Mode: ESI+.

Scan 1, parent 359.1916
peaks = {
    189.088: (999, "C7H13N2O4+ (C8H14N2O2 lost)"),
    86.060: (422, "C4H8NO+"),
    143.117: 403,
    86.096: (176, "C5H12N+"),
    129.102: (154, "C6H13N2O+"),
    110.072: (120, "C5H8N3+"),
    183.111: 113,
    141.108: 110,
    323.870: 96,
    304.101: 89,
    345.235: 76,
    184.083: (73, "C5H14NO6+ (C10H13N3 lost)"),
    187.111: (71, "C13H15O+ (C2H12N4O5 lost)"),
    258.031: 71,
    232.136: 68,
    254.056: 68,
    301.214: 68,
    299.029: 67,
    183.149: 65,
    184.112: (65, "C13H14N+ (C2H13N3O6 lost)"),
    158.130: (64, "C7H16N3O+"),
    224.110: 64,
    355.162: 64,
    185.058: 62,
    211.150: 62,
    195.092: (59, "C13H11N2+ (C2H16N2O6 lost)"),
    252.877: 59,
    283.062: 58,
    165.079: 54,
    173.096: (54, "C12H13O+ (C3H14N4O5 lost)"),
    283.032: 54,
    285.145: (54, "C13H21N2O5+ (C2H6N2O lost)"),
    273.162: 53,
    311.046: 53,
    194.014: 52,
    223.057: 52
}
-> C15H27N4O6+; most likely C15H26N4O6 as [M+H]+. No structure assigned. A better scan would help confirm this. (p = 0.75). RT = 1.5 min.
Possible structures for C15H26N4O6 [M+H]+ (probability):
  7% CC(C)CC(NC(=O)CN)C(=O)N1CC(O)CC1C(=O)NCC(=O)O (in silico)
  3% CCC(C)C(NC(=O)CN)C(=O)N1CC(O)CC1C(=O)NCC(=O)O (in silico)
  90% none of these

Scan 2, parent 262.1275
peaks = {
    216.124: (999, "C10H18NO4+ (CH2O2 lost)"),
    84.045: (975, "C4H6NO+ (C7H14O5 lost)"),
    86.098: 493,
    98.096: (416, "C6H12N+ (C5H8O6 lost)"),
    84.082: (414, "C5H10N+ (C6H10O6 lost)"),
    132.103: 290,
    102.053: 199,
    143.079: 174,
    197.129: 161,
    144.101: 139,
    198.126: 114,
    212.922: 112,
    239.001: 109,
    81.070: (103, "C6H9+ (C5H11NO6 lost)"),
    157.898: 101,
    127.027: 99,
    201.107: 99,
    129.068: 97,
    220.910: 94,
    120.056: 88,
    238.037: 88,
    252.096: 88,
    99.045: (86, "C5H7O2+ (C6H13NO4 lost)"),
    133.104: 86,
    85.027: 84,
    129.139: 84,
    139.977: 84,
    250.771: 84,
    240.993: 82,
    82.990: 81,
    139.052: 81,
    128.014: 79,
    116.109: 77,
    169.130: 77,
    211.121: 77,
    143.118: 75
}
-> Composition C11H20NO6+; not identified further. A better scan would help confirm this. (p = 0.92). RT = 1.5 min

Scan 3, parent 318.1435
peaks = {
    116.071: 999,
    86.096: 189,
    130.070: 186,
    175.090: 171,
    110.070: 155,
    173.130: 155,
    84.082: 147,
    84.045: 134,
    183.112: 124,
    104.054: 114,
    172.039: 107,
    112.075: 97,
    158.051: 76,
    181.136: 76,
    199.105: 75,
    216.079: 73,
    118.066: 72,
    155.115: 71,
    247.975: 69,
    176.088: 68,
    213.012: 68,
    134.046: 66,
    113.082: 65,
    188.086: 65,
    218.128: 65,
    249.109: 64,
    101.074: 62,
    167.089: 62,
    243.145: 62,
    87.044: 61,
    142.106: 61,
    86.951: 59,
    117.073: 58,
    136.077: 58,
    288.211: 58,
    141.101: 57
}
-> Fragments with one fitting formula: 116.071 C5H10NO2+, 113.082 C4H9N4+, 87.044 C4H7O2+, 86.096 C5H12N+, 84.045 C4H6NO+. Commonly read as 86.096 (leucine or isoleucine immonium), though other structures fit. RT = 1.6 min

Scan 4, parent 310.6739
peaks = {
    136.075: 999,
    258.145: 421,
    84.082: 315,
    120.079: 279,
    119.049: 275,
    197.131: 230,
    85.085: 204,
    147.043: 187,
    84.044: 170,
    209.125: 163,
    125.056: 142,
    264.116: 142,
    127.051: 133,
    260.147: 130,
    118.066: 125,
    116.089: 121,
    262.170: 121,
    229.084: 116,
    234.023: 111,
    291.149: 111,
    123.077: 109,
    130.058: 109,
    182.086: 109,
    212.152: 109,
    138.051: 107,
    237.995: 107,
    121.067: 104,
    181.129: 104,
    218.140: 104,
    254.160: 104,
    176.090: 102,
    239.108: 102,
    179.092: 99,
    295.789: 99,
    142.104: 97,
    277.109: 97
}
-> Fragments with one fitting formula: 84.044 C4H6NO+. Commonly read as 84.044 (glutamate or glutamine fragment), though other structures fit. RT = 1.6 min

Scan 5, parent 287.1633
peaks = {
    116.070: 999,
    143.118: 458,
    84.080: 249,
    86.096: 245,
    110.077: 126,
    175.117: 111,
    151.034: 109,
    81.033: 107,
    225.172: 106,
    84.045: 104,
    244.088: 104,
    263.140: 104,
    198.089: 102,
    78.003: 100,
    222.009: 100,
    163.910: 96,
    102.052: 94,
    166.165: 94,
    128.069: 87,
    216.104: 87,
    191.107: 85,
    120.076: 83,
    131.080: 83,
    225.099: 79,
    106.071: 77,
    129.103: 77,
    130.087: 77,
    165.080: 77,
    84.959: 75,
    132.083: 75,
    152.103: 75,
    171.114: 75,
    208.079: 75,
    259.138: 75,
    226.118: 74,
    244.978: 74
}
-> Fragments with one fitting formula: 129.103 C6H13N2O+, 86.096 C5H12N+, 84.045 C4H6NO+. Commonly read as 86.096 (leucine or isoleucine immonium), though other structures fit. RT = 1.8 min

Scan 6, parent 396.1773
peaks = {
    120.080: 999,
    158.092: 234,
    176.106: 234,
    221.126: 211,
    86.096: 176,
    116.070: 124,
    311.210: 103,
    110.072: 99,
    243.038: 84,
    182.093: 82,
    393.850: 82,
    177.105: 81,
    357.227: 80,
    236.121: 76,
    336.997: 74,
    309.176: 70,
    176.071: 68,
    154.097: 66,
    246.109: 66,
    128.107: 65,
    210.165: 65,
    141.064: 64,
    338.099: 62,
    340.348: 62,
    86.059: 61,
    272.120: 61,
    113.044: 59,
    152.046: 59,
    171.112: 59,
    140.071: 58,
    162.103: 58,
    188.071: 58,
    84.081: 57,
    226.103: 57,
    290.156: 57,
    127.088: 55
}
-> Fragments with one fitting formula: 162.103 C9H12N3+, 140.071 C7H10NO2+, 116.070 C5H10NO2+, 110.072 C5H8N3+, 84.081 C5H10N+. RT = 2.1 min

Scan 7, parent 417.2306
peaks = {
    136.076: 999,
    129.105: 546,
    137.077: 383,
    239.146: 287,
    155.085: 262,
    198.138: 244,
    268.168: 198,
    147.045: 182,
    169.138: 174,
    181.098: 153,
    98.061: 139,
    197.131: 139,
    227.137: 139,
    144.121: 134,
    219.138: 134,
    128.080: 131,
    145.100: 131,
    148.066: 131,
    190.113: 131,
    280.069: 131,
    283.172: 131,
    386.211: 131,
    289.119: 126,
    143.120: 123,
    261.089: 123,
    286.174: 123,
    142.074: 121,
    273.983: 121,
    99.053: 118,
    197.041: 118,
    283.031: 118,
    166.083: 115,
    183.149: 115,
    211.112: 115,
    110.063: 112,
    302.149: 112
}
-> Fragments with one fitting formula: 136.076 C8H10NO+. Commonly read as 136.076 (tyrosine immonium), though other structures fit. RT = 2.2 min

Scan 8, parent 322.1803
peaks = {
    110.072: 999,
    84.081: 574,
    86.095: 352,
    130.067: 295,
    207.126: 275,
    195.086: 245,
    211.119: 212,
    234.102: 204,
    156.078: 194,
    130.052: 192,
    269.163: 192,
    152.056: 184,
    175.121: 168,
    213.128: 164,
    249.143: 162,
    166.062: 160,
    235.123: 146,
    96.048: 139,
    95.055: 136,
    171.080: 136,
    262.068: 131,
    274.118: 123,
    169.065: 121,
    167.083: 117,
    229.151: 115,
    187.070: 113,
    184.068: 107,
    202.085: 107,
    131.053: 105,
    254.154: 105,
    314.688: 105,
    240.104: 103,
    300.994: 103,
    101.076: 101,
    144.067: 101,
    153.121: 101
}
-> Fragments with one fitting formula: 84.081 C5H10N+. Commonly read as 84.081 (lysine or pipecolate immonium), though other structures fit. RT = 2.2 min

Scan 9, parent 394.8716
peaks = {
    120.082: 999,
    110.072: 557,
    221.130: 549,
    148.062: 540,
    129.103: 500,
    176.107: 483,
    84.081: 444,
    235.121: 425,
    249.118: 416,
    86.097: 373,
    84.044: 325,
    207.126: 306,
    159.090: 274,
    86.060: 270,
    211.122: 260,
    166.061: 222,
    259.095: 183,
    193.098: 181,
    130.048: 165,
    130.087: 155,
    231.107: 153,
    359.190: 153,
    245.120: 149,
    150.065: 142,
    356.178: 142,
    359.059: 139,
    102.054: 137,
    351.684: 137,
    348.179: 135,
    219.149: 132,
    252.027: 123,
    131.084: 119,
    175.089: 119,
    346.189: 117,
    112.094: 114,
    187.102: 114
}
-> Fragments with one fitting formula: 148.062 C6H6N5+, 129.103 C6H13N2O+, 120.082 C8H10N+, 110.072 C5H8N3+, 86.097 C5H12N+, 86.060 C4H8NO+, 84.081 C5H10N+, 84.044 C4H6NO+. Commonly read as 120.082 (phenylalanine immonium), 110.072 (histidine immonium), 86.097 (leucine or isoleucine immonium), though other structures fit. RT = 2.2 min

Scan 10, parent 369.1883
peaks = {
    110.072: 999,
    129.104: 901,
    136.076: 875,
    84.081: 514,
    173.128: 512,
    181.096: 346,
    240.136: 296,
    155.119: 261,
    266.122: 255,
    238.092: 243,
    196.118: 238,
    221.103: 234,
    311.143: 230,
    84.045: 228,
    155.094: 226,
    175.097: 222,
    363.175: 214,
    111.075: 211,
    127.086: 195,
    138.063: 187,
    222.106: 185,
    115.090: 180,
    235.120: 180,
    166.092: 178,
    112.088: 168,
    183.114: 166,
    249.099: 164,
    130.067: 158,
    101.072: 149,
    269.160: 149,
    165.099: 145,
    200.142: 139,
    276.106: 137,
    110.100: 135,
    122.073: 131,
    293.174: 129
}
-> Fragments with one fitting formula: 155.119 C8H15N2O+, 84.081 C5H10N+, 84.045 C4H6NO+. Commonly read as 84.081 (lysine or pipecolate immonium), 84.045 (glutamate or glutamine fragment), though other structures fit. RT = 2.2 min

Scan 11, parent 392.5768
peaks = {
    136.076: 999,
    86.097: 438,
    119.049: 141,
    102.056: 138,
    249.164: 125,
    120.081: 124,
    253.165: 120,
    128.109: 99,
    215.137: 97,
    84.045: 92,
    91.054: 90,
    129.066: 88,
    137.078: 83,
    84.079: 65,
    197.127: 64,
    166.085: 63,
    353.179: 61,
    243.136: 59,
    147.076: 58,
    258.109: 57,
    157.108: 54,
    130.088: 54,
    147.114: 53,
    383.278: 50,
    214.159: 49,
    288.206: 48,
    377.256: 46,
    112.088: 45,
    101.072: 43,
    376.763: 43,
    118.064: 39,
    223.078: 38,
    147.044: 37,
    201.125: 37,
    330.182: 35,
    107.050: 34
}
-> Fragments with one fitting formula: 157.108 C6H13N4O+, 147.114 C6H15N2O2+, 147.076 C5H11N2O3+, 136.076 C8H10NO+, 129.066 C5H9N2O2+, 120.081 C8H10N+, 102.056 C4H8NO2+, 91.054 C7H7+, 86.097 C5H12N+, 84.045 C4H6NO+. Commonly read as 136.076 (tyrosine immonium), 86.097 (leucine or isoleucine immonium), though other structures fit. RT = 2.6 min

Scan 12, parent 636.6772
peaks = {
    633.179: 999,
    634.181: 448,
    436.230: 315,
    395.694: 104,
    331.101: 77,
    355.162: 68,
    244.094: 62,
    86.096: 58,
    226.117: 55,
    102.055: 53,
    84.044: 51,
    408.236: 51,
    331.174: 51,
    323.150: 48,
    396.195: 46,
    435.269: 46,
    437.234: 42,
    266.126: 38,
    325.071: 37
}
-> Fragments with one fitting formula: 102.055 C4H8NO2+, 86.096 C5H12N+, 84.044 C4H6NO+. RT = 2.9 min

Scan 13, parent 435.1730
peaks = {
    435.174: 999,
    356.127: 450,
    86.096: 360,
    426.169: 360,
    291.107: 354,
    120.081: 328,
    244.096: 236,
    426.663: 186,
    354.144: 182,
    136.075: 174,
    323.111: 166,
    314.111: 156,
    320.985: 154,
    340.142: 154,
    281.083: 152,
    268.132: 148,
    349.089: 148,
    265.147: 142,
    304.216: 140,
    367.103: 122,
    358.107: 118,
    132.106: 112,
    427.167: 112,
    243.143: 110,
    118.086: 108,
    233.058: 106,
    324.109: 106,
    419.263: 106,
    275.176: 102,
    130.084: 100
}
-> Fragments with one fitting formula: 120.081 C8H10N+, 118.086 C5H12NO2+. Commonly read as 120.081 (phenylalanine immonium), though other structures fit. RT = 3.0 min

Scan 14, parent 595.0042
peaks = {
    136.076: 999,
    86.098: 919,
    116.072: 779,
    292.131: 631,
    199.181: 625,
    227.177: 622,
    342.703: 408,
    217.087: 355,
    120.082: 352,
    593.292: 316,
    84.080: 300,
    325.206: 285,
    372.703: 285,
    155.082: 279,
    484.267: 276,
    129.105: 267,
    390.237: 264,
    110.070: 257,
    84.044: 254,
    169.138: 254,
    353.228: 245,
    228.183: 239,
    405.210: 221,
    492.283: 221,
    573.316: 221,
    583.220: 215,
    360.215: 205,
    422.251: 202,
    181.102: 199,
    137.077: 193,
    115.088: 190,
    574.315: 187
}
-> Fragments with one fitting formula: 155.082 C7H11N2O2+, 136.076 C8H10NO+, 120.082 C8H10N+. Commonly read as 136.076 (tyrosine immonium), 120.082 (phenylalanine immonium), though other structures fit. RT = 3.0 min

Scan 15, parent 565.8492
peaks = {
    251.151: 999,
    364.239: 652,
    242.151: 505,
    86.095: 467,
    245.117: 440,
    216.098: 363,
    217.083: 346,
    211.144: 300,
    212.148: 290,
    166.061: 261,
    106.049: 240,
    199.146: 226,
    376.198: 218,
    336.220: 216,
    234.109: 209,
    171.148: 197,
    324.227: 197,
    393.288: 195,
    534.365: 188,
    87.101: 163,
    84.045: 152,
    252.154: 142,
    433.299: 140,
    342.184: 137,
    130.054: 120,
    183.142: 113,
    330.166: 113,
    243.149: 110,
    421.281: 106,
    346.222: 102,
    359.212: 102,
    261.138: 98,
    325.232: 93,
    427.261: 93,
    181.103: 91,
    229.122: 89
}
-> Fragments with one fitting formula: 106.049 C3H8NO3+, 84.045 C4H6NO+. Commonly read as 84.045 (glutamate or glutamine fragment), though other structures fit. RT = 3.2 min

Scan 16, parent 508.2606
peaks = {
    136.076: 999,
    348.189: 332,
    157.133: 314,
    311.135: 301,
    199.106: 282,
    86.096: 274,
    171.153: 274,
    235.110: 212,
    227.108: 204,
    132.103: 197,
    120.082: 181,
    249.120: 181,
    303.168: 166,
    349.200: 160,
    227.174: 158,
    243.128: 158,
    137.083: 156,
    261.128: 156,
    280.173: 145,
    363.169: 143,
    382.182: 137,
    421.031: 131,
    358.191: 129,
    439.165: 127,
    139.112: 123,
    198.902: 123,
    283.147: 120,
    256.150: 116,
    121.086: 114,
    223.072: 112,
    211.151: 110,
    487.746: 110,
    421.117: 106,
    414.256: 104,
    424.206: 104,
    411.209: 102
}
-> Fragments with one fitting formula: 139.112 C9H15O+, 136.076 C8H10NO+, 132.103 C6H14NO2+, 121.086 C5H13O3+, 120.082 C8H10N+, 86.096 C5H12N+. Commonly read as 136.076 (tyrosine immonium), 120.082 (phenylalanine immonium), 86.096 (leucine or isoleucine immonium), though other structures fit. RT = 3.2 min

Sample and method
Organism or sample type: Prevotella disiens
Instrument: maXis
Preparation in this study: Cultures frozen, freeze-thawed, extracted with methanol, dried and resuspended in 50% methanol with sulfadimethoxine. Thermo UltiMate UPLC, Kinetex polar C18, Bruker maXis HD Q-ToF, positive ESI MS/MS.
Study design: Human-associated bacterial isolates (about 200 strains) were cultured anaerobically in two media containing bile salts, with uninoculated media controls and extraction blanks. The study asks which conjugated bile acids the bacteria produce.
This injection: strain: Prevotella disiens DNF00882; time: 72 h anaerobic incubation; material: bacterial culture; extract: methanol; medium: fecal culture medium with bile salts; method: polar C18 reverse phase, positive ESI, maXis Q-ToF
Data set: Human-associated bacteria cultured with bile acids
